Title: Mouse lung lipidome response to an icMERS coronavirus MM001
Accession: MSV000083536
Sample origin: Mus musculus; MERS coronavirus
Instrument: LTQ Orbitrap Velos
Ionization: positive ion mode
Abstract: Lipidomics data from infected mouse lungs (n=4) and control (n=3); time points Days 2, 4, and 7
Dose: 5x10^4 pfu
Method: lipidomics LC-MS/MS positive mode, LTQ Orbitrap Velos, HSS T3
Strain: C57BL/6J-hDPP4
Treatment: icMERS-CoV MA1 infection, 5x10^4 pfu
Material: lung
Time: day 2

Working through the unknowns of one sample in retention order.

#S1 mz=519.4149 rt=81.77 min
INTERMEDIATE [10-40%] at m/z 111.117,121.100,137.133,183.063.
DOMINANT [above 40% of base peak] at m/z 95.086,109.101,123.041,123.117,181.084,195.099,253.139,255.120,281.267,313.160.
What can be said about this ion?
Best ion formula, uncertain: C31H55N2O4+.

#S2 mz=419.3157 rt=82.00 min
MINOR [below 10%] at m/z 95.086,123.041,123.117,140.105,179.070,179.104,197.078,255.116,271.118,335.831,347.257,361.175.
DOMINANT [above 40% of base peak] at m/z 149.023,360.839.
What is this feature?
Likely formula C26H42O4 ([M+H]+, ion C26H43O4+).

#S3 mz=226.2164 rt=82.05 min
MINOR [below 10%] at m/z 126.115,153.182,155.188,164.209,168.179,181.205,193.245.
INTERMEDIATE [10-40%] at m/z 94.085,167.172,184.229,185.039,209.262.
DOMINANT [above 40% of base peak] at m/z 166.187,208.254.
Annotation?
Ion formula C14H28NO+; adduct and structure open. This scan alone may not settle the call. Much of the strong signal is not assigned to this ion.

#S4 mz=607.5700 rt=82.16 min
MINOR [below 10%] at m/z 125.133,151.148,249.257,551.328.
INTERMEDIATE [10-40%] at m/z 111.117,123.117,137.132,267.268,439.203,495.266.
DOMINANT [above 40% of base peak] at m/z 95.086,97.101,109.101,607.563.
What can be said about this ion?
Ion formula C39H75O4+; adduct and structure open.
Fragment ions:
95.086 C7H11+
97.101 C7H13+
109.101 C8H13+
111.117 C8H15+
123.117 C9H15+
125.133 C9H17+
137.132 C10H17+
151.148 C11H19+
249.257 C18H33+
267.268 C18H35O+
607.563 C39H75O4+ (precursor)

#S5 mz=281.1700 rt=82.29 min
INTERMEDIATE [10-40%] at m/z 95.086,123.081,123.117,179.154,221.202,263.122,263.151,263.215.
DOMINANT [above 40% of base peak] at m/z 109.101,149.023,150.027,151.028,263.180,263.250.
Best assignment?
Best ion formula, uncertain: C14H26NaO4+. This spectrum alone may not be enough to confirm it.

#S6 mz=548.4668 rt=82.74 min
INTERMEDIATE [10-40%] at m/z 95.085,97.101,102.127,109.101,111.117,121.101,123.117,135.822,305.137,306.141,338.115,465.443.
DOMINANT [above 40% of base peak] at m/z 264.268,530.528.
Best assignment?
Best ion formula, uncertain: C34H62NO4+.
Fragment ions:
95.085 C7H11+
97.101 C7H13+
102.127 C6H16N+
109.101 C8H13+
111.117 C8H15+
121.101 C9H13+
123.117 C9H15+
264.268 C18H34N+

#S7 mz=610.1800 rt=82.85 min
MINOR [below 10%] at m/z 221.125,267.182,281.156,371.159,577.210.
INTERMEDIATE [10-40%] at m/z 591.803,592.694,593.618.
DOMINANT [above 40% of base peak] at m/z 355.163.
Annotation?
Reads as siloxane background ion. This scan alone may not settle the call.

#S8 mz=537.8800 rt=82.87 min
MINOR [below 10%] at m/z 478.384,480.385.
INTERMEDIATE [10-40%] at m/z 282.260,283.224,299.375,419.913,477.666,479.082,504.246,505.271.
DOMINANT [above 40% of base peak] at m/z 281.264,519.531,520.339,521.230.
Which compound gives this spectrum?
Reads as inorganic or metal-containing ion. This scan alone may not settle the call.

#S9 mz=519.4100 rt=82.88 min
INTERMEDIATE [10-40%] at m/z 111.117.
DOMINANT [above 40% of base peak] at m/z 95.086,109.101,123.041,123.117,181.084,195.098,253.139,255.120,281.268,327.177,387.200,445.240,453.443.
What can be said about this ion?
Low-mass fragments fit 123.117 C9H15+, 111.117 C8H15+, 95.086 C7H11+.

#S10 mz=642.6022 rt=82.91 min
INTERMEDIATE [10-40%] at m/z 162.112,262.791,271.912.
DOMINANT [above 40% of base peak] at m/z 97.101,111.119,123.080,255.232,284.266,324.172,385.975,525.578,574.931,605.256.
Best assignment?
Best ion formula, uncertain: C39H80NO5+. This scan alone may not settle the call.

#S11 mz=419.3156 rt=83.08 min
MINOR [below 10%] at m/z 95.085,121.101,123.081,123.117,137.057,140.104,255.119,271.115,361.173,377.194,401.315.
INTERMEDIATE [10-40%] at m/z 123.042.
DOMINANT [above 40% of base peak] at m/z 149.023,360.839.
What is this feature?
Best ion formula, uncertain: C26H43O4+. This scan alone may not settle the call.

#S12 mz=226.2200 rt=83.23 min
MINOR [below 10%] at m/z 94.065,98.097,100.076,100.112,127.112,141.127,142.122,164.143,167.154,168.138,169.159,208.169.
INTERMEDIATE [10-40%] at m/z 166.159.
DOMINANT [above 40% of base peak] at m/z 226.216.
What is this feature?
Unknown.

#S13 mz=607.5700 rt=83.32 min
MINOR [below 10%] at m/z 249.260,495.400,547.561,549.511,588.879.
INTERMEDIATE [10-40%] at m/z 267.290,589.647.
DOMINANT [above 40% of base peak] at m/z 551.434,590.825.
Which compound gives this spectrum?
Ion formula C39H75O4+; adduct and structure open. This scan alone may not settle the call.

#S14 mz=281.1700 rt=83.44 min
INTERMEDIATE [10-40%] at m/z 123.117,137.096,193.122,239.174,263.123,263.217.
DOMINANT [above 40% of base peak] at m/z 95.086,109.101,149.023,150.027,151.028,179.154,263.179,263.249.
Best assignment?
Low-mass fragments fit 123.117 C9H15+, 109.101 C8H13+, 95.086 C7H11+.

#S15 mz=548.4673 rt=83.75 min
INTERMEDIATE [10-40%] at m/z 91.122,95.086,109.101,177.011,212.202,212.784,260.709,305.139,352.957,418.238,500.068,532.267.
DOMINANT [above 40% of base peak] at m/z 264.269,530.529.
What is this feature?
Best ion formula, uncertain: C34H62NO4+.

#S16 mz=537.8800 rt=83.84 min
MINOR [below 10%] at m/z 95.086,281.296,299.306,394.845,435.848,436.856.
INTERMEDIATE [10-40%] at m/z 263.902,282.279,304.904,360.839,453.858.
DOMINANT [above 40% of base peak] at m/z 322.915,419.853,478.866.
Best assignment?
Reads as inorganic or metal-containing ion.

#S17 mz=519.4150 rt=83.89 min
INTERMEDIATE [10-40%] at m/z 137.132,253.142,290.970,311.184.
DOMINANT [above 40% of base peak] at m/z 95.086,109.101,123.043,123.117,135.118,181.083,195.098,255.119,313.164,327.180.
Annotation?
Low-mass fragments fit 135.118 C10H15+, 123.117 C9H15+, 109.101 C8H13+, 95.086 C7H11+.

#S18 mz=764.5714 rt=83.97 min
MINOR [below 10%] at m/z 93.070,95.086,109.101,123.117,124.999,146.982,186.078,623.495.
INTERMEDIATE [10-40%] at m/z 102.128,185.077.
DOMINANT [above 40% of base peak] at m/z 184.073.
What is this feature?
Low-mass fragments fit 102.128 C6H16N+, 95.086 C7H11+.

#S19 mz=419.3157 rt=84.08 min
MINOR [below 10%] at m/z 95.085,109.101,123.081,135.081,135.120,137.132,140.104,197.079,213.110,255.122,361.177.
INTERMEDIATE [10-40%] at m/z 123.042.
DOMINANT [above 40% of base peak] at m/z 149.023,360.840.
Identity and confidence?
Likely formula C26H42O4 ([M+H]+, ion C26H43O4+).

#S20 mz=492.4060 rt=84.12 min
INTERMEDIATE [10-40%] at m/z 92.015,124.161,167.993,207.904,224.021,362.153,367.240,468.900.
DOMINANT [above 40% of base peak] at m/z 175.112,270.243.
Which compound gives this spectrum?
Best ion formula, uncertain: C30H54NO4+. This scan alone may not settle the call.

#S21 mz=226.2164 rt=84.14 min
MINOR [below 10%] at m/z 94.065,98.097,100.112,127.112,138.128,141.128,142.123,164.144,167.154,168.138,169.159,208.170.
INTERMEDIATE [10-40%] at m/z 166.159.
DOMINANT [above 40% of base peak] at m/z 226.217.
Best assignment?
Likely formula C14H27NO ([M+H]+, ion C14H28NO+).
Fragment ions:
94.065 C6H8N+ (C8H20O lost)
98.097 C6H12N+ (C8H16O lost)
100.112 C6H14N+ (C8H14O lost)
127.112 C8H15O+ (C6H13N lost)
138.128 C9H16N+ (C5H12O lost)
141.128 C9H17O+ (C5H11N lost)
142.123 C8H16NO+ (C6H12 lost)
164.144 C11H18N+ (C3H10O lost)
166.159 C11H20N+ (C3H8O lost)
168.138 C10H18NO+ (C4H10 lost)
169.159 C11H21O+ (C3H7N lost)
226.217 C14H28NO+ (precursor)

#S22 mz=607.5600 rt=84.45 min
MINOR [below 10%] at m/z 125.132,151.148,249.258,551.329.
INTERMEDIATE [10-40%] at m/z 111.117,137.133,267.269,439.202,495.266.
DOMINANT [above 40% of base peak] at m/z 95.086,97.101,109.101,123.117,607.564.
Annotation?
Ranked ion formulas (unconfirmed): C39H75O4+ (score 0.15, explains 81%). Low-mass fragments fit 151.148 C11H19+, 137.133 C10H17+, 125.132 C9H17+, 123.117 C9H15+, 111.117 C8H15+, 109.101 C8H13+, 97.101 C7H13+, 95.086 C7H11+.

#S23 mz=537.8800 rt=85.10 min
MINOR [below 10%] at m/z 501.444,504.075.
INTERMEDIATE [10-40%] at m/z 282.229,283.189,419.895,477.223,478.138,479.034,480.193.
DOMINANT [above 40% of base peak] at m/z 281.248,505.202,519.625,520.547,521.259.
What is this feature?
Reads as inorganic or metal-containing ion. This scan alone may not settle the call.

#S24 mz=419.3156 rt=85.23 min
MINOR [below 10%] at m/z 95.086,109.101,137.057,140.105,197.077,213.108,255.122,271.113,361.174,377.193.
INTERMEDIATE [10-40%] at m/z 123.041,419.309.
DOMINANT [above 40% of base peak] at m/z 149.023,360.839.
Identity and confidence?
Likely formula C26H42O4 ([M+H]+, ion C26H43O4+).

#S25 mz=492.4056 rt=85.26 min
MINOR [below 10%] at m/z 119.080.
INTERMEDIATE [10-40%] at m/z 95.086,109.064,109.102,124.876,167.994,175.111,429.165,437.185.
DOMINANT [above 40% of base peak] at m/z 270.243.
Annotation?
Low-mass fragments fit 109.102 C8H13+, 95.086 C7H11+.

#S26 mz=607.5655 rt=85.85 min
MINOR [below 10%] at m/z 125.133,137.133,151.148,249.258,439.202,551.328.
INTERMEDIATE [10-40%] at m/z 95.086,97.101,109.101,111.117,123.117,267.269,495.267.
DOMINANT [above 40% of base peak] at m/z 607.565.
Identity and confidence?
Ion formula C39H75O4+; adduct and structure open. Likely class: Glycerolipids.
Fragment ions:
95.086 C7H11+
97.101 C7H13+
109.101 C8H13+
111.117 C8H15+
123.117 C9H15+
125.133 C9H17+
137.133 C10H17+
151.148 C11H19+
249.258 C18H33+
267.269 C18H35O+
607.565 C39H75O4+ (precursor)

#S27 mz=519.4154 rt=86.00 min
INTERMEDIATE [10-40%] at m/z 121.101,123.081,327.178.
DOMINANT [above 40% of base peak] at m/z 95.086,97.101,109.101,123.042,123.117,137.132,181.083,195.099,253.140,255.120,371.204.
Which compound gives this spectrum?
Low-mass fragments fit 123.117 C9H15+, 121.101 C9H13+, 109.101 C8H13+, 97.101 C7H13+, 95.086 C7H11+.

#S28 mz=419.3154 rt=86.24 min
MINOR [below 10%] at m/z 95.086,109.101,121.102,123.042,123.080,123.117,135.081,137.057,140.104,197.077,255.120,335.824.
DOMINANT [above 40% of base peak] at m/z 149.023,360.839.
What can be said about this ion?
Likely formula C26H42O4 ([M+H]+, ion C26H43O4+).

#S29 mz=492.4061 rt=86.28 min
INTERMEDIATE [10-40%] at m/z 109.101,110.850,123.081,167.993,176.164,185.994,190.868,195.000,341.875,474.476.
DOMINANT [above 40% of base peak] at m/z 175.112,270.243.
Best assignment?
Ranked ion formulas (unconfirmed): C30H54NO4+ (score 0.38, explains 59%). Low-mass fragments fit 109.101 C8H13+.
